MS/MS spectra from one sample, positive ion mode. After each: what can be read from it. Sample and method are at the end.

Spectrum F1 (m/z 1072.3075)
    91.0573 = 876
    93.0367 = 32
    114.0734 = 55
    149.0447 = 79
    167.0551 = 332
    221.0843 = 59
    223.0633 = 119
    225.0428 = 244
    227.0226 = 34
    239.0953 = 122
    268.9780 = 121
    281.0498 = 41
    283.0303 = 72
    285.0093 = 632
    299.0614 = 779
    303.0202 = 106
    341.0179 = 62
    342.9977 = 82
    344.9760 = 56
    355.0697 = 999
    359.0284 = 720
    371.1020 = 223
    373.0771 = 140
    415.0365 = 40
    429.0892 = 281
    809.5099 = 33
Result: Likely siloxane background ion. Observed at 11.7 min.

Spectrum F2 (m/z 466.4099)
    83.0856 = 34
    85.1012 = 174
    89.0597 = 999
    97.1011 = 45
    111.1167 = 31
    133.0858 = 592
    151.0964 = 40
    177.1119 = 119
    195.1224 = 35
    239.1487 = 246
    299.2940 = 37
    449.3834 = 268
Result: Tentatively CCCCCCCCCCCCCCCOCCOCCOCCOCCOCCO or a related isomer (C25H52O6, [M+NH4]+). Class: Organooxygen compounds. Observed at 11.6 min.
Possible structures for C25H52O6 [M+NH4]+ (probability): CCCCCCCCCCCCCCCOCCOCCOCCOCCOCCO: 54%; none of these: 46%
Fragment ions: 85.1012: C6H13+; 97.1011: C7H13+; 239.1487: C10H23O6+; 449.3834: C25H53O6+ (NH3 lost)

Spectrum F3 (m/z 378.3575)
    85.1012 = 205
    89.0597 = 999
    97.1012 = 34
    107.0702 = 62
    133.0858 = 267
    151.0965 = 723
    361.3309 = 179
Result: Tentatively 2-[2-(2-pentadecoxyethoxy)ethoxy]ethanol, CCCCCCCCCCCCCCCOCCOCCOCCO or a related isomer (C21H44O4, [M+NH4]+). Class: Organooxygen compounds. Observed at 11.6 min.
Possible structures for C21H44O4 [M+NH4]+ (probability): 2-[2-(2-pentadecoxyethoxy)ethoxy]ethanol, CCCCCCCCCCCCCCCOCCOCCOCCO: 66%; none of these: 34%
Fragment ions: 85.1012: C6H13+; 107.0702: C4H11O3+; 151.0965: C6H15O4+; 361.3309: C21H45O4+ (NH3 lost)

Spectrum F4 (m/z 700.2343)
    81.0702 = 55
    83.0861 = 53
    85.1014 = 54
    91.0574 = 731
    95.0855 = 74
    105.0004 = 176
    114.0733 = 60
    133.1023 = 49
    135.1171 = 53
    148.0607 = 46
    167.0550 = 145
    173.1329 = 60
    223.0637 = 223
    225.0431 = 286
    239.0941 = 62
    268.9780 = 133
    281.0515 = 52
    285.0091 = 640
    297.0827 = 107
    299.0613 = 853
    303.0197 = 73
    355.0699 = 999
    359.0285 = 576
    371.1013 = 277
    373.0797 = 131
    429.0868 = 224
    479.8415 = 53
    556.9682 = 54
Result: Likely siloxane background ion. Observed at 11.8 min.

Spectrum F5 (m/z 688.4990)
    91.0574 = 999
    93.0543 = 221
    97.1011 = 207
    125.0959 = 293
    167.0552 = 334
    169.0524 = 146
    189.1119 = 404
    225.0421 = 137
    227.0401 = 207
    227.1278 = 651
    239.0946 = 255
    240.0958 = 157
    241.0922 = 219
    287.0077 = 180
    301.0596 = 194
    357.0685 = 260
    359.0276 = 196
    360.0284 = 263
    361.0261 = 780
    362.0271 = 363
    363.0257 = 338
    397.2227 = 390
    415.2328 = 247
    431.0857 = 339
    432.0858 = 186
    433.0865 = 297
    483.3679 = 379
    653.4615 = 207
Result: Composition C37H70NO10+; not identified further. Observed at 11.7 min.

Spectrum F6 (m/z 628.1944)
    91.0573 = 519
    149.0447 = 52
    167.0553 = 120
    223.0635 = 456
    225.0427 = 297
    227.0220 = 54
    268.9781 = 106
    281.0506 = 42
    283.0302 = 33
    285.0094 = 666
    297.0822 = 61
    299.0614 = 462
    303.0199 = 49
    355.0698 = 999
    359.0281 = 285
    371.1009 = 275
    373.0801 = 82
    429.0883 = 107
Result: Likely siloxane background ion. Observed at 11.5 min.

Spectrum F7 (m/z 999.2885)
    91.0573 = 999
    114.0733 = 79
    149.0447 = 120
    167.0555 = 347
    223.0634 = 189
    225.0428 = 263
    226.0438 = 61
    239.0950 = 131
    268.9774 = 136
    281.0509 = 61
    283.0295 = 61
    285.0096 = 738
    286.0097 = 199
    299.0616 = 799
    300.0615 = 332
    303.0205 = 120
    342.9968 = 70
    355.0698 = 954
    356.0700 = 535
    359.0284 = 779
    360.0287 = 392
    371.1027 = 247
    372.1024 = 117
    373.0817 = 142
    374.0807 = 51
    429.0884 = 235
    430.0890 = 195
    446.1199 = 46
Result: Likely siloxane background ion. Observed at 11.7 min.

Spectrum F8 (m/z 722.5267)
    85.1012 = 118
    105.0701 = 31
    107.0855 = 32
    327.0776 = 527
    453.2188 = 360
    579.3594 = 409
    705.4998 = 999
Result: Ion formula probably C45H73NO4P+. Observed at 11.8 min.
Possible structures for C45H69O4P [M+NH4]+ (probability): tris(4-nonylphenyl) phosphate, CCCCCCCCCc1ccc(OP(=O)(Oc2ccc(CCCCCCCCC)cc2)Oc2ccc(CCCCCCCCC)cc2)cc1: 20%; tris(2-nonylphenyl) phosphate, CCCCCCCCCc1ccccc1OP(=O)(Oc1ccccc1CCCCCCCCC)Oc1ccccc1CCCCCCCCC: 5%; (3-nonylphenyl) bis(4-nonylphenyl) phosphate, CCCCCCCCCc1ccc(OP(=O)(Oc2ccc(CCCCCCCCC)cc2)Oc2cccc(CCCCCCCCC)c2)cc1: 3%; CC(C)CCCCCCc1ccc(OP(=O)(Oc2ccc(CCCCCCC(C)C)cc2)Oc2ccc(CCCCCCC(C)C)cc2)cc1 (in silico): 3%; none of these: 69%
Fragment ions: 85.1012: C6H13+; 327.0776: C18H16O4P+; 453.2188: C27H34O4P+; 579.3594: C36H52O4P+; 705.4998: C45H70O4P+ (NH3 lost)

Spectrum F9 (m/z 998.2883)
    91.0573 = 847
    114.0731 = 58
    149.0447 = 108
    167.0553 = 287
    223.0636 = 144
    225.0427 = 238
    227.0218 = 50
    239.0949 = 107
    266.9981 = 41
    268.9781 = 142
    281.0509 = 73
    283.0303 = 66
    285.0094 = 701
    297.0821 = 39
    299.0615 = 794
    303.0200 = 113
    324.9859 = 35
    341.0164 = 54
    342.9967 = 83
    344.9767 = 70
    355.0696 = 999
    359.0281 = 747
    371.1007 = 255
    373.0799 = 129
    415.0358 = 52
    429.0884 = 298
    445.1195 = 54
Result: Likely siloxane background ion. Observed at 11.7 min.

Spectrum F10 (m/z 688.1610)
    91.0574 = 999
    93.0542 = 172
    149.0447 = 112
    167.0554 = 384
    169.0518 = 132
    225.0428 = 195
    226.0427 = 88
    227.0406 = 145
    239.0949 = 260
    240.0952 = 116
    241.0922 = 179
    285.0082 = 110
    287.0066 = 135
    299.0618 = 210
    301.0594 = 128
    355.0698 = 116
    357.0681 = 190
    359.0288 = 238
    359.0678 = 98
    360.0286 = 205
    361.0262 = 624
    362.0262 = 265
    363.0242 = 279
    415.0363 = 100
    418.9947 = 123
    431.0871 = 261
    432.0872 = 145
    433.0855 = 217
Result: Likely siloxane background ion. Observed at 11.6 min.

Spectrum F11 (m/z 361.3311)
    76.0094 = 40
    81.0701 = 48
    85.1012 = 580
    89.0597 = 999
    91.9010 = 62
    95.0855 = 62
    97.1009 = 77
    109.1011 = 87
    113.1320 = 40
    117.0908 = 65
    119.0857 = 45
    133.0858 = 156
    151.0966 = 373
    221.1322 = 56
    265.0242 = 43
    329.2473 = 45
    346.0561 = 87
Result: [M+H]+ of C21H44O4; probably 2-[2-(2-pentadecoxyethoxy)ethoxy]ethanol, CCCCCCCCCCCCCCCOCCOCCOCCO or a near isomer. Class: Organooxygen compounds. Observed at 11.7 min.
Possible structures for C21H44O4 [M+H]+ (probability): 2-[2-(2-pentadecoxyethoxy)ethoxy]ethanol, CCCCCCCCCCCCCCCOCCOCCOCCO: 72%; none of these: 28%
Fragment ions: 81.0701: C6H9+; 85.1012: C6H13+; 95.0855: C7H11+; 97.1009: C7H13+; 109.1011: C8H13+; 117.0908: C6H13O2+; 119.0857: C9H11+; 151.0966: C6H15O4+

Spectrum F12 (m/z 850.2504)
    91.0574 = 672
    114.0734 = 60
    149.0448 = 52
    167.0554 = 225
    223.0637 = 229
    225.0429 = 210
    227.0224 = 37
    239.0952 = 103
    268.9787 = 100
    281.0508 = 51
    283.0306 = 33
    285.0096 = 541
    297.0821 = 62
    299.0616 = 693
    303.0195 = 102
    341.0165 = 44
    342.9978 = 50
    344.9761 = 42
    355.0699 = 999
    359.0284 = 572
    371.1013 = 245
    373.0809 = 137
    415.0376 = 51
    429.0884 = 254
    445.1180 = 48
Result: Likely siloxane background ion. Observed at 11.7 min.

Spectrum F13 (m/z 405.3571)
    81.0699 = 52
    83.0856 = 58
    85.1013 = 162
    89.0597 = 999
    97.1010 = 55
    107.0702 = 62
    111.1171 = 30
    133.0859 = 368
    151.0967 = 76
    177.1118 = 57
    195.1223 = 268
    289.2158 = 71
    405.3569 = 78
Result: Tentatively 2-[2-[2-(2-pentadecoxyethoxy)ethoxy]ethoxy]ethanol, CCCCCCCCCCCCCCCOCCOCCOCCOCCO or a related isomer (C23H48O5, [M+H]+). Observed at 11.6 min.
Possible structures for C23H48O5 [M+H]+ (probability): 2-[2-[2-(2-pentadecoxyethoxy)ethoxy]ethoxy]ethanol, CCCCCCCCCCCCCCCOCCOCCOCCOCCO: 69%; none of these: 31%
Fragment ions: 81.0699: C6H9+; 83.0856: C6H11+; 85.1013: C6H13+; 97.1010: C7H13+; 107.0702: C4H11O3+; 151.0967: C6H15O4+; 195.1223: C8H19O5+; 405.3569: C23H49O5+ (precursor)

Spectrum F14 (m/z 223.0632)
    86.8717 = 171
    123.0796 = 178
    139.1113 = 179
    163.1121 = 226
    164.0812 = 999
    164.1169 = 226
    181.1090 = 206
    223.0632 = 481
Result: Unassigned. Observed at 11.5 min.

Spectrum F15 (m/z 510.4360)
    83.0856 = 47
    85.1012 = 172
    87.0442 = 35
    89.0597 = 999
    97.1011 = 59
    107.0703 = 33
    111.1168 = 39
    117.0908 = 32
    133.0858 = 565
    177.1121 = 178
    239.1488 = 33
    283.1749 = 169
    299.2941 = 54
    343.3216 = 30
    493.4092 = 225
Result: Tentatively CCCCCCCCCCCCCCCOCCOCCOCCOCCOCCOCCO or a related isomer (C27H56O7, [M+NH4]+). Observed at 11.6 min.
Possible structures for C27H56O7 [M+NH4]+ (probability): CCCCCCCCCCCCCCCOCCOCCOCCOCCOCCOCCO: 50%; none of these: 50%
Fragment ions: 83.0856: C6H11+; 85.1012: C6H13+; 97.1011: C7H13+; 283.1749: C12H27O7+; 493.4092: C27H57O7+ (NH3 lost)

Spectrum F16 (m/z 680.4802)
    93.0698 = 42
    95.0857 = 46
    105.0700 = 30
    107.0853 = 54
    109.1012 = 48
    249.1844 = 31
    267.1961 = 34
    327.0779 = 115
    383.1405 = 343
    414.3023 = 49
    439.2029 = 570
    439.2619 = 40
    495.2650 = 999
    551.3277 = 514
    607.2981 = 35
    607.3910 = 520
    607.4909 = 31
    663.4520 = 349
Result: [M+NH4]+ of C42H63O4P, probably Tris(2,4-di-tert-butylphenyl)phosphate, CC(C)(C)c1ccc(OP(=O)(Oc2ccc(C(C)(C)C)cc2C(C)(C)C)Oc2ccc(C(C)(C)C)cc2C(C)(C)C)c(C(C)(C)C)c1. Class: Organic phosphoric acids and derivatives. Observed at 11.7 min.
Possible structures for C42H63O4P [M+NH4]+ (probability): Tris(2,4-di-tert-butylphenyl)phosphate, CC(C)(C)c1ccc(OP(=O)(Oc2ccc(C(C)(C)C)cc2C(C)(C)C)Oc2ccc(C(C)(C)C)cc2C(C)(C)C)c(C(C)(C)C)c1: 82%; none of these: 18%
Fragment ions: 93.0698: C7H9+; 95.0857: C7H11+; 107.0853: C8H11+; 109.1012: C8H13+; 327.0779: C18H16O4P+; 383.1405: C22H24O4P+; 439.2029: C26H32O4P+; 495.2650: C30H40O4P+; 551.3277: C34H48O4P+; 607.3910: C38H56O4P+ (C4H11N lost); 663.4520: C42H64O4P+ (NH3 lost)

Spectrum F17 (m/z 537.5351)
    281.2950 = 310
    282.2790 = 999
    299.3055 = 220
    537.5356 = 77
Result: [M+H]+ of C34H68N2O2; probably N-[2-(hexadecanoylamino)ethyl]hexadecanamide, CCCCCCCCCCCCCCCC(=O)NCCNC(=O)CCCCCCCCCCCCCCC or a near isomer. Class: Fatty Acyls. Observed at 11.6 min.
Possible structures for C34H68N2O2 [M+H]+ (probability): N-[2-(hexadecanoylamino)ethyl]hexadecanamide, CCCCCCCCCCCCCCCC(=O)NCCNC(=O)CCCCCCCCCCCCCCC: 73%; 2-hexyl-N-[2-(2-hexyldecanoylamino)ethyl]decanamide, CCCCCCCCC(CCCCCC)C(=O)NCCNC(=O)C(CCCCCC)CCCCCCCC: 4%; none of these: 23%
Fragment ions: 281.2950: C18H37N2+; 282.2790: C18H36NO+; 299.3055: C18H39N2O+; 537.5356: C34H69N2O2+ (precursor)

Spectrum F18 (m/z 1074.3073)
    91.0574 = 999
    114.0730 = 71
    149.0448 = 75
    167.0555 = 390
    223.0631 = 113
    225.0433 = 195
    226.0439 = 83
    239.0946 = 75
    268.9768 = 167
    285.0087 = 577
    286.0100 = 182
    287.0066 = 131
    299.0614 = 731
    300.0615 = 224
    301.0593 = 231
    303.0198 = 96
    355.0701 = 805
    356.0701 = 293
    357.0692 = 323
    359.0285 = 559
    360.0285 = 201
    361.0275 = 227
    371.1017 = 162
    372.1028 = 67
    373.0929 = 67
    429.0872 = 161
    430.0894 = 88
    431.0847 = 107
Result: Likely siloxane background ion. Observed at 11.7 min.

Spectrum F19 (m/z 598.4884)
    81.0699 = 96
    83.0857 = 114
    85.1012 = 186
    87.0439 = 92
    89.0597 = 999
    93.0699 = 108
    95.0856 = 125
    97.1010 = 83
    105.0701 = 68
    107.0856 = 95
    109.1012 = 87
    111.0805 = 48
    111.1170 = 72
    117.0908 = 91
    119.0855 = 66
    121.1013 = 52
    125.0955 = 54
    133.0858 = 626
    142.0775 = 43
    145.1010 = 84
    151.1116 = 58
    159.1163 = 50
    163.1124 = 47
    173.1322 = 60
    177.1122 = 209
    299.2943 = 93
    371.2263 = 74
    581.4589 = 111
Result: Tentatively CCCCCCCCCCCCCCCOCCOCCOCCOCCOCCOCCOCCOCCO or a related isomer (C31H64O9, [M+NH4]+). Class: Organooxygen compounds. Observed at 11.6 min.
Possible structures for C31H64O9 [M+NH4]+ (probability): CCCCCCCCCCCCCCCOCCOCCOCCOCCOCCOCCOCCOCCO: 35%; none of these: 65%
Fragment ions: 81.0699: C6H9+; 83.0857: C6H11+; 85.1012: C6H13+; 87.0439: C4H7O2+; 93.0699: C7H9+; 95.0856: C7H11+; 97.1010: C7H13+; 105.0701: C8H9+; 107.0856: C8H11+; 109.1012: C8H13+; 111.0805: C7H11O+; 111.1170: C8H15+; 117.0908: C6H13O2+; 119.0855: C9H11+; 125.0955: C8H13O+; 145.1010: C11H13+; 151.1116: C10H15O+; 159.1163: C12H15+; 163.1124: C11H15O+; 173.1322: C13H17+; 299.2943: C19H39O2+; 371.2263: C16H35O9+

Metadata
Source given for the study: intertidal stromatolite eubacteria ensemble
Acquired on: Q Exactive
Study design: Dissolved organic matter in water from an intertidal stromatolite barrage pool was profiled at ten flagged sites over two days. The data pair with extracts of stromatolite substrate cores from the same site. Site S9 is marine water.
Sample: setting: stromatolite barrage pool; method: C18 reverse phase, positive ESI, Q Exactive; site: S5; material: pool water (dissolved organic matter); extract: methanol (100%)
Data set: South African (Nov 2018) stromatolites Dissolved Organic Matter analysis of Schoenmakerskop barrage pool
